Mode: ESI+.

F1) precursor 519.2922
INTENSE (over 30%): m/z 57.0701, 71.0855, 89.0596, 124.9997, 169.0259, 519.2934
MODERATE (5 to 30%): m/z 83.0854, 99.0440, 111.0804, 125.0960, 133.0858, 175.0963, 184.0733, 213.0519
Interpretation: C27H44NaO8+; most likely C27H44O8 as [M+Na]+. No structure assigned. This scan alone may not settle the call. Confidence 0.74. Retention time: 5.1 min.
Assigned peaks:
57.0701: C4H9+
71.0855: C5H11+
83.0854: C6H11+
99.0440: C5H7O2+
111.0804: C7H11O+
125.0960: C8H13O+
169.0259: C9H6NaO2+
175.0963: C8H15O4+
184.0733: C9H12O4+•
213.0519: C11H10NaO3+
519.2934: C27H44NaO8+ (precursor)

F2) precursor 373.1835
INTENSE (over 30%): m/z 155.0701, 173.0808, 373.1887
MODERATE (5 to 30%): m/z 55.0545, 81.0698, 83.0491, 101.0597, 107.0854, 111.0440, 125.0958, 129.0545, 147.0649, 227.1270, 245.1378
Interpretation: C18H29O8+; most likely C18H28O8 as [M+H]+. No structure assigned. Confidence 0.83. Retention time: 5.1 min.
Assigned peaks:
55.0545: C4H7+
81.0698: C6H9+
83.0491: C5H7O+
101.0597: C5H9O2+
107.0854: C8H11+
111.0440: C6H7O2+
125.0958: C8H13O+
129.0545: C6H9O3+
147.0649: C6H11O4+
155.0701: C8H11O3+
173.0808: C8H13O4+
227.1270: C12H19O4+ (C6H10O4 lost)
245.1378: C12H21O5+ (C6H8O3 lost)
373.1887: C18H29O8+ (precursor)
Ranked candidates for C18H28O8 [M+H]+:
O=C1CCCCC(=O)OCCOC(=O)CCCCC(=O)OCCCCO1 (in silico), p=12%
O=C1CCCCC(=O)OCCCCOC(=O)CCC(=O)OCCCCO1 (in silico), p=3%
other, p=85%

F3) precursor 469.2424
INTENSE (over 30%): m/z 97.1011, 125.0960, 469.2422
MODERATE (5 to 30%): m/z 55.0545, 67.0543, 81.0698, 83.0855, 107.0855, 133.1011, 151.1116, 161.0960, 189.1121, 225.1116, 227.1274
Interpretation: Best ion formula, uncertain: C22H38NaO9+. Retention time: 5.1 min.
Assigned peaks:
55.0545: C4H7+
67.0543: C5H7+
81.0698: C6H9+
83.0855: C6H11+
97.1011: C7H13+
107.0855: C8H11+
125.0960: C8H13O+
133.1011: C10H13+
151.1116: C10H15O+
161.0960: C11H13O+
189.1121: C9H17O4+
225.1116: C12H17O4+
227.1274: C12H19O4+
469.2422: C22H38NaO9+ (precursor)

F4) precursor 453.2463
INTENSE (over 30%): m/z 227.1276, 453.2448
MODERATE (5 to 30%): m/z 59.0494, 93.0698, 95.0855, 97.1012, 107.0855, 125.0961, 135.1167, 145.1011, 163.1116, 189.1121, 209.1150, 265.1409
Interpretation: The ion at 227.1276 would be the monomer if this is a proton-bound dimer. Small ions: 163.1116 C11H15O+, 145.1011 C11H13+, 135.1167 C10H15+, 125.0961 C8H13O+, 107.0855 C8H11+, 97.1012 C7H13+, 95.0855 C7H11+, 93.0698 C7H9+, 59.0494 C3H7O+. Tentative formulas, best first: C22H38NaO8+, score 0.12. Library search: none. Retention time: 5.2 min.

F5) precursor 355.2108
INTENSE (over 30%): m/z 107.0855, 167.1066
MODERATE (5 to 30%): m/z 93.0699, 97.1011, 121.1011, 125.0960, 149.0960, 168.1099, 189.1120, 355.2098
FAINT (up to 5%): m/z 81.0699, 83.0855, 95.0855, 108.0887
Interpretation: C19H31O6+; most likely C19H30O6 as [M+H]+. No structure assigned. Confidence 0.89. Retention time: 5.2 min.
Assigned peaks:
81.0699: C6H9+
93.0699: C7H9+
95.0855: C7H11+
97.1011: C7H13+
107.0855: C8H11+
121.1011: C9H13+
125.0960: C8H13O+
149.0960: C10H13O+
167.1066: C10H15O2+ (C9H16O4 lost)
189.1120: C9H17O4+ (C10H14O2 lost)
355.2098: C19H31O6+ (precursor)

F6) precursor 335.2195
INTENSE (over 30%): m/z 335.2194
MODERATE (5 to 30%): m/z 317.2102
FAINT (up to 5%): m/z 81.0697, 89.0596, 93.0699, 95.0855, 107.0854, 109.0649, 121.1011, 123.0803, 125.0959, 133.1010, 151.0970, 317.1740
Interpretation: Best ion formula, uncertain: C18H32NaO4+. Confidence 0.56. Retention time: 5.2 min.
Assigned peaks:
81.0697: C6H9+
93.0699: C7H9+
95.0855: C7H11+
107.0854: C8H11+
109.0649: C7H9O+
121.1011: C9H13+
123.0803: C8H11O+
125.0959: C8H13O+
133.1010: C10H13+
151.0970: C6H15O4+ (C12H17Na lost)
335.2194: C18H32NaO4+ (precursor)

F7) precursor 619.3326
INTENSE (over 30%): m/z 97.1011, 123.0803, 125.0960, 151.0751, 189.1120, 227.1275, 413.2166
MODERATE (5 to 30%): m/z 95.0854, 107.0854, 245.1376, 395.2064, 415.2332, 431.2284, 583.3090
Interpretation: Best ion formula, uncertain: C30H51O13+. Retention time: 5.3 min.
Assigned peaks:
95.0854: C7H11+
97.1011: C7H13+
107.0854: C8H11+
123.0803: C8H11O+
125.0960: C8H13O+
151.0751: C9H11O2+
189.1120: C9H17O4+
227.1275: C12H19O4+
245.1376: C12H21O5+
395.2064: C21H31O7+
413.2166: C21H33O8+
415.2332: C21H35O8+
431.2284: C21H35O9+ (C9H16O4 lost)
583.3090: C30H47O11+ (2 H2O lost)

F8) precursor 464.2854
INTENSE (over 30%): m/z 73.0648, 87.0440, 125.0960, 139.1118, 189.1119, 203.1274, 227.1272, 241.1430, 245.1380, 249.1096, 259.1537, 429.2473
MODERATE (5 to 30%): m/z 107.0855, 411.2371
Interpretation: Best ion formula, uncertain: C22H42NO9+. Retention time: 5.0 min.
Assigned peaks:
73.0648: C4H9O+
87.0440: C4H7O2+
107.0855: C8H11+
125.0960: C8H13O+
139.1118: C9H15O+
189.1119: C9H17O4+
203.1274: C10H19O4+
227.1272: C12H19O4+
241.1430: C13H21O4+
245.1380: C12H21O5+
259.1537: C13H23O5+
411.2371: C22H35O7+ (2 H2O + NH3 lost)
429.2473: C22H37O8+ (H2O + NH3 lost)

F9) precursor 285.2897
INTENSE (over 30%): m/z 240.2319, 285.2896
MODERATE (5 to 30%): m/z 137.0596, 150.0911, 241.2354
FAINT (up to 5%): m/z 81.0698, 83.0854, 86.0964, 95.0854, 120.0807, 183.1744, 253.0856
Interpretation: [M+H]+ of C17H36N2O; probably N-[3-(Dimethylamino)propyl]dodecanamide, CCCCCCCCCCCC(=O)NCCCN(C)C or a near isomer. Confidence 0.75. Retention time: 5.2 min.
Assigned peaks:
240.2319: C15H30NO+ (C2H7N lost)
285.2896: C17H37N2O+ (precursor)
Ranked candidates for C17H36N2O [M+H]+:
N-[3-(Dimethylamino)propyl]dodecanamide, CCCCCCCCCCCC(=O)NCCCN(C)C, p=75%
other, p=25%

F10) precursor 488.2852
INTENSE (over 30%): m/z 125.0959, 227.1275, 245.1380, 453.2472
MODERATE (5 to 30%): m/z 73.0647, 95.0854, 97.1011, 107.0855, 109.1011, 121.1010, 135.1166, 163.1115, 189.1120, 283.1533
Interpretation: Losses from the precursor: H2O + NH3 to 453.2472. Tentative formulas, best first: C24H42NO9+, score 0.85. Top candidate: [M+NH4]+ of C24H38O9. If C24H42NO9+: peaks explained: 453.2472 C24H37O8+, 283.1533 C15H23O5+, 245.1380 C12H21O5+, 227.1275 C12H19O4+, 189.1120 C9H17O4+, 163.1115 C11H15O+, 135.1166 C10H15+, 125.0959 C8H13O+, 121.1010 C9H13+, 109.1011 C8H13+, 107.0855 C8H11+, 97.1011 C7H13+, 95.0854 C7H11+, 73.0647 C4H9O+. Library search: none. Retention time: 5.2 min.

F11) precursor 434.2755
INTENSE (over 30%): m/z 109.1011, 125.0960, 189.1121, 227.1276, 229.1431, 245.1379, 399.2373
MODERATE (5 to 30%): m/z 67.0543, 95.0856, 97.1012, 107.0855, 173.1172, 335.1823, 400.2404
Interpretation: C21H40NO8+; most likely C21H36O8 as [M+NH4]+. No structure assigned. Confidence 0.97. Retention time: 5.2 min.
Assigned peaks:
67.0543: C5H7+
95.0856: C7H11+
97.1012: C7H13+
107.0855: C8H11+
109.1011: C8H13+
125.0960: C8H13O+
173.1172: C9H17O3+
189.1121: C9H17O4+
227.1276: C12H19O4+
229.1431: C12H21O4+
245.1379: C12H21O5+ (C9H19NO3 lost)
399.2373: C21H35O7+ (H2O + NH3 lost)

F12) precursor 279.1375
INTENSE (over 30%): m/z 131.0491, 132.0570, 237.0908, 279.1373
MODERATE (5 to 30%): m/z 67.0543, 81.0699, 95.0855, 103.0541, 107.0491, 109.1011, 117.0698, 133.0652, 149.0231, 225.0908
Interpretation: Best ion formula, uncertain: C19H19O2+. Confidence 0.68. Retention time: 5.1 min.
Assigned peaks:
67.0543: C5H7+
81.0699: C6H9+ (C13H10O2 lost)
95.0855: C7H11+ (C12H8O2 lost)
103.0541: C8H7+ (C11H12O2 lost)
107.0491: C7H7O+ (C12H12O lost)
109.1011: C8H13+ (C11H6O2 lost)
117.0698: C9H9+ (C10H10O2 lost)
131.0491: C9H7O+ (C10H12O lost)
132.0570: C9H8O+•
133.0652: C9H9O+ (C10H10O lost)
225.0908: C15H13O2+ (C4H6 lost)
237.0908: C16H13O2+ (C3H6 lost)
279.1373: C19H19O2+ (precursor)

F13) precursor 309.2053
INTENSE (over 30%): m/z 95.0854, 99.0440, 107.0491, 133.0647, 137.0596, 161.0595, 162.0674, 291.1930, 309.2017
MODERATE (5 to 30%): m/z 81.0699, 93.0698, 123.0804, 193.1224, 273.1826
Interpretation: C18H29O4+; most likely C18H28O4 as [M+H]+. No structure assigned. This scan alone may not settle the call. Confidence 0.71. Retention time: 5.1 min.
Assigned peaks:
81.0699: C6H9+
93.0698: C7H9+
95.0854: C7H11+
99.0440: C5H7O2+
107.0491: C7H7O+
123.0804: C8H11O+ (C10H18O3 lost)
133.0647: C9H9O+ (C9H20O3 lost)
137.0596: C8H9O2+ (C10H20O2 lost)
161.0595: C10H9O2+ (C8H20O2 lost)
162.0674: C10H10O2+•
193.1224: C12H17O2+ (C6H12O2 lost)

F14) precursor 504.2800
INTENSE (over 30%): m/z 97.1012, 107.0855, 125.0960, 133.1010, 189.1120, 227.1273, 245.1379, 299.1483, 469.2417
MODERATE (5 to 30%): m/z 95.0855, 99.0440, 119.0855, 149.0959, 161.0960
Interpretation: C24H42NO10+; most likely C24H38O10 as [M+NH4]+. No structure assigned. This scan alone may not settle the call. Confidence 0.86. Retention time: 5.0 min.
Assigned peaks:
95.0855: C7H11+
97.1012: C7H13+
99.0440: C5H7O2+
107.0855: C8H11+
119.0855: C9H11+
125.0960: C8H13O+
133.1010: C10H13+
149.0959: C10H13O+
161.0960: C11H13O+
189.1120: C9H17O4+
227.1273: C12H19O4+
245.1379: C12H21O5+
299.1483: C15H23O6+
469.2417: C24H37O9+ (H2O + NH3 lost)

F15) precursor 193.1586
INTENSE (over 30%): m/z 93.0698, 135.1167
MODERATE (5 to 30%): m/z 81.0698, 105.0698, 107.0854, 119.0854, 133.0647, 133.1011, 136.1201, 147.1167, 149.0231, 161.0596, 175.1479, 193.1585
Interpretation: C13H21O+; most likely C13H20O as [M+H]+. No structure assigned. Confidence 0.78. Retention time: 5.2 min.
Assigned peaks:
81.0698: C6H9+ (C7H12O lost)
93.0698: C7H9+ (C6H12O lost)
105.0698: C8H9+ (C5H12O lost)
107.0854: C8H11+ (C5H10O lost)
119.0854: C9H11+ (C4H10O lost)
133.1011: C10H13+ (C3H8O lost)
135.1167: C10H15+ (C3H6O lost)
147.1167: C11H15+ (C2H6O lost)
175.1479: C13H19+ (H2O lost)
193.1585: C13H21O+ (precursor)
Ranked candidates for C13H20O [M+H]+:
Ionone, CC(=O)C=CC1C(C)=CCCC1(C)C, p=5%
1-(3-methyl-6-prop-1-en-2-ylcyclohex-2-en-1-yl)propan-2-one, C=C(C)C1CCC(C)=CC1CC(C)=O, p=5%
pseudoionone, CC(=O)C=CC=C(C)CCC=C(C)C, p=4%
other, p=86%

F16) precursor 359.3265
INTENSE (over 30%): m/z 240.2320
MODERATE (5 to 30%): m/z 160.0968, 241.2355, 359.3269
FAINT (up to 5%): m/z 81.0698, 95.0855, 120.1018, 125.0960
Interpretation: [M]+ of C20H43N2O3; probably CCCCCCCCCCCC(=O)NCCC[N+](C)(C)CC(O)CO or a near isomer. Class: Fatty Acyls. Confidence 0.71. Retention time: 5.0 min.
Assigned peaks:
160.0968: C7H14NO3+ (C13H29N lost)
240.2320: C15H30NO+ (C5H13NO2 lost)
359.3269: C20H43N2O3+ (precursor)
Ranked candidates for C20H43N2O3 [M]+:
CCCCCCCCCCCC(=O)NCCC[N+](C)(C)CC(O)CO, p=71%
other, p=29%

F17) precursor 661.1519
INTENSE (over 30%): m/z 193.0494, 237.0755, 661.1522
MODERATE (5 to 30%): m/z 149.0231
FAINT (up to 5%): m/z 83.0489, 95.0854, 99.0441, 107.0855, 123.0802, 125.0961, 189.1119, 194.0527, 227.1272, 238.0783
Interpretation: C32H30NaO14+; most likely C32H30O14 as [M+Na]+. No structure assigned. Class: Benzene and substituted derivatives. Confidence 0.81. Retention time: 5.1 min.
Assigned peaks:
149.0231: C8H5O3+
193.0494: C10H9O4+
237.0755: C12H13O5+
661.1522: C32H30NaO14+ (precursor)
Ranked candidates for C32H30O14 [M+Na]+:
O=C(OCCO)c1ccc(C(=O)OCCOC(=O)c2ccc(C(=O)OCCOC(=O)c3ccc(C(=O)OCCO)cc3)cc2)cc1, p=46%
O=C(OCCO)c1cccc(C(=O)OCCOC(=O)c2ccc(C(=O)OCCOC(=O)c3cccc(C(=O)OCCO)c3)cc2)c1, p=3%
other, p=51%

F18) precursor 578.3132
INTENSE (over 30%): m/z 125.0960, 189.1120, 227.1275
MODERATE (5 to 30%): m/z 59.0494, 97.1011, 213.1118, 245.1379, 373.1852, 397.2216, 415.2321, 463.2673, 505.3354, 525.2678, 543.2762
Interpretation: Losses from the precursor: H2O + NH3 to 543.2762. Small ions: 125.0960 C8H13O+, 97.1011 C7H13+, 59.0494 C3H7O+. Tentative formulas, best first: C31H48NO7S+, score 0.16. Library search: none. Retention time: 5.3 min.

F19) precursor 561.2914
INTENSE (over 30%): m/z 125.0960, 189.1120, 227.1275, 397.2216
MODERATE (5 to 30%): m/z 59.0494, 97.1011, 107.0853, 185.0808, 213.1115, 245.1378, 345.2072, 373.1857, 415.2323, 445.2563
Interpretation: Best ion formula, uncertain: C27H45O12+. Retention time: 5.3 min.
Assigned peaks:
59.0494: C3H7O+
97.1011: C7H13+
107.0853: C8H11+
125.0960: C8H13O+
185.0808: C9H13O4+
189.1120: C9H17O4+
213.1115: C11H17O4+
227.1275: C12H19O4+
245.1378: C12H21O5+
373.1857: C18H29O8+ (C9H16O4 lost)
397.2216: C21H33O7+ (C6H12O5 lost)
415.2323: C21H35O8+ (C6H10O4 lost)

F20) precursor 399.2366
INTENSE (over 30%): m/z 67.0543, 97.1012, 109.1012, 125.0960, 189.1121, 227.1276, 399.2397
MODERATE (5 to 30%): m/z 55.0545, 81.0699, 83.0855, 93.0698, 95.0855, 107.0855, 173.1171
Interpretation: C21H35O7+; most likely C21H34O7 as [M+H]+. No structure assigned. Confidence 0.72. Retention time: 5.1 min.
Assigned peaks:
55.0545: C4H7+
67.0543: C5H7+
81.0699: C6H9+
83.0855: C6H11+
93.0698: C7H9+
95.0855: C7H11+
97.1012: C7H13+
107.0855: C8H11+
109.1012: C8H13+
125.0960: C8H13O+
173.1171: C9H17O3+
189.1121: C9H17O4+
227.1276: C12H19O4+ (C9H16O3 lost)
399.2397: C21H35O7+ (precursor)

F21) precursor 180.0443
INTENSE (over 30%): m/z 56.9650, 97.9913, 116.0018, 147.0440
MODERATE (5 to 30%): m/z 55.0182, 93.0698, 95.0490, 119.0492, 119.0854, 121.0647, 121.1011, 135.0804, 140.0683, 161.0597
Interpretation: Small ions: 55.0182 C3H3O+. Formula: undetermined. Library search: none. Retention time: 5.1 min.

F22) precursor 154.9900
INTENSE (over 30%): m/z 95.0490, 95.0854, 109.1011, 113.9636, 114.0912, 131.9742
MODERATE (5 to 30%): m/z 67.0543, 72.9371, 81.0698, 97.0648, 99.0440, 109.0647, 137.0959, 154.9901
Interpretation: Probably not a sample metabolite as such: iron adduct ion, FeC4H7N2O+. This scan alone may not settle the call. Confidence 0.94. Retention time: 5.2 min.

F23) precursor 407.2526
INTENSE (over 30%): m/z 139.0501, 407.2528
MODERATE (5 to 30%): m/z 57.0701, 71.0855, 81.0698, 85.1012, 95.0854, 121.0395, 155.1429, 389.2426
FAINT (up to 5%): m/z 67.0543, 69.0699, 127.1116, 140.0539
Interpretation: Best ion formula, uncertain: C22H35N2O5+. This scan alone may not settle the call. Confidence 0.63. Retention time: 5.2 min.
Assigned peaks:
57.0701: C4H9+
71.0855: C5H11+
81.0698: C6H9+
85.1012: C6H13+
95.0854: C7H11+
121.0395: C6H5N2O+
127.1116: C8H15O+
139.0501: C6H7N2O2+
155.1429: C10H19O+
389.2426: C22H33N2O4+ (H2O lost)
407.2528: C22H35N2O5+ (precursor)
Ranked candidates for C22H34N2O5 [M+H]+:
O=C(O)CCCCCCCCCCCCCCC(=O)Nc1ncccc1C(=O)O (in silico), p=10%
other, p=90%

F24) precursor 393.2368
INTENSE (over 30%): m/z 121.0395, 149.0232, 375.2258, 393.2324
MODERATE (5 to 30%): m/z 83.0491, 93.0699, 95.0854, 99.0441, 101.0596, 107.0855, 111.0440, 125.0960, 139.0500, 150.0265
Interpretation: Losses from the precursor: H2O to 375.2258. Small ions: 139.0500 C6H7N2O2+, 125.0960 C8H13O+, 111.0440 C6H7O2+, 107.0855 C8H11+, 101.0596 C5H9O2+, 99.0441 C5H7O2+, 95.0854 C7H11+, 93.0699 C7H9+, 83.0491 C5H7O+. Formula: undetermined. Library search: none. Retention time: 5.1 min.

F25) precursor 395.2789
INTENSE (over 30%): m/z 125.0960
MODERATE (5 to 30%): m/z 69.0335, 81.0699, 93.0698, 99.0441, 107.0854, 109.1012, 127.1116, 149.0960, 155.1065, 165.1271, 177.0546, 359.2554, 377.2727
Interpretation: C23H39O5+; most likely C23H38O5 as [M+H]+. No structure assigned. This scan alone may not settle the call. Confidence 0.74. Retention time: 5.2 min.
Assigned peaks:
69.0335: C4H5O+
81.0699: C6H9+
93.0698: C7H9+
99.0441: C5H7O2+
107.0854: C8H11+
109.1012: C8H13+
125.0960: C8H13O+
127.1116: C8H15O+
149.0960: C10H13O+
155.1065: C9H15O2+
165.1271: C11H17O+
177.0546: C10H9O3+

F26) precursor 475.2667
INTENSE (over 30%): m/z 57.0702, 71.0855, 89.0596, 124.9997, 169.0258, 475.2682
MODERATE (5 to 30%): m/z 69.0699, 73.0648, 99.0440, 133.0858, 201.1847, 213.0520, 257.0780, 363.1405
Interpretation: C20H44O10P+; most likely C20H43O10P as [M+H]+. No structure assigned. This scan alone may not settle the call. Confidence 0.77. Retention time: 5.1 min.
Assigned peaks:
57.0702: C4H9+
69.0699: C5H9+
71.0855: C5H11+
73.0648: C4H9O+
89.0596: C4H9O2+
99.0440: C5H7O2+
124.9997: C2H6O4P+
133.0858: C6H13O3+
169.0258: C4H10O5P+
201.1847: C12H25O2+
213.0520: C6H14O6P+
257.0780: C8H18O7P+
363.1405: C12H28O10P+ (C8H16 lost)
475.2682: C20H44O10P+ (precursor)

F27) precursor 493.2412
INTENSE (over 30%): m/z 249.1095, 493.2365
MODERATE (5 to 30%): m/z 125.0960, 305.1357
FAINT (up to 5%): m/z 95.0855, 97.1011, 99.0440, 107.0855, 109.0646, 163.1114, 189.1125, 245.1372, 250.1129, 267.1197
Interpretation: Small ions: 125.0960 C8H13O+, 107.0855 C8H11+, 99.0440 C5H7O2+. Formula: undetermined. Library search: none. Retention time: 5.2 min.

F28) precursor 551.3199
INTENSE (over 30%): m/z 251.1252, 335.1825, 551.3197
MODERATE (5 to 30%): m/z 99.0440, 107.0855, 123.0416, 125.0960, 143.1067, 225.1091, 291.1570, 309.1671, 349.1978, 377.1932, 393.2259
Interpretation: Best ion formula, uncertain: C28H48NaO9+. Confidence 0.69. Retention time: 5.2 min.
Assigned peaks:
99.0440: C5H7O2+
107.0855: C8H11+
123.0416: C5H8NaO2+
125.0960: C8H13O+
143.1067: C8H15O2+
225.1091: C10H18NaO4+
251.1252: C12H20NaO4+
291.1570: C15H24NaO4+
309.1671: C15H26NaO5+
335.1825: C17H28NaO5+
349.1978: C18H30NaO5+
377.1932: C19H30NaO6+ (C9H18O3 lost)
551.3197: C28H48NaO9+ (precursor)

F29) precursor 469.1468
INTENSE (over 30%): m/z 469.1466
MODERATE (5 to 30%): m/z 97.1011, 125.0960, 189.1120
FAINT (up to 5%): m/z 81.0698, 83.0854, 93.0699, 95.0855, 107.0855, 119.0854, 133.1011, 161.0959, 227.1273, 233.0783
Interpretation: Best ion formula, uncertain: C23H26NaO9+. Confidence 0.67. Retention time: 5.1 min.
Assigned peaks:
81.0698: C6H9+
83.0854: C6H11+
93.0699: C7H9+
95.0855: C7H11+
97.1011: C7H13+
107.0855: C8H11+
119.0854: C9H11+
125.0960: C8H13O+
133.1011: C10H13+
161.0959: C11H13O+
189.1120: C9H17O4+
227.1273: C12H19O4+
233.0783: C11H14NaO4+
469.1466: C23H26NaO9+ (precursor)

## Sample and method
Source given for the study: built environment
Instrument: Q Exactive
This injection: material: wood surface swab; setting: teaching building; surface location: Table; method: C18 positive ESI Q Exactive Plus; extract: 50% ethanol
Dataset: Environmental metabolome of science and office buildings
